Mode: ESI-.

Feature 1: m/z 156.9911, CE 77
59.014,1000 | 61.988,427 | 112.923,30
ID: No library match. Formula: undetermined. Precursor loses H3PO4 to 59.014. tR 8.0 min.

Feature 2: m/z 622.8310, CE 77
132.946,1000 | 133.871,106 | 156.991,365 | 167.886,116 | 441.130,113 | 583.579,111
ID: Likely inorganic or metal-containing ion. Confidence 0.65. tR 8.1 min.

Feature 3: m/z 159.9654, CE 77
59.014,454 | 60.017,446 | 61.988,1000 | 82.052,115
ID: Likely salt cluster ion: C2H3NO5K-. Confidence 0.97. The spectrum may be mixed. tR 8.2 min.

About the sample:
MS platform: Thermo Orbitrap Exploris 240
Preparation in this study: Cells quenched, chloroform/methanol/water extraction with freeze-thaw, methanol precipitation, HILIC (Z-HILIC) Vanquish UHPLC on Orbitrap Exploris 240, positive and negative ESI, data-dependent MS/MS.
Run type: pooled QC
Sample metadata: material: Bacterial cells
Dataset: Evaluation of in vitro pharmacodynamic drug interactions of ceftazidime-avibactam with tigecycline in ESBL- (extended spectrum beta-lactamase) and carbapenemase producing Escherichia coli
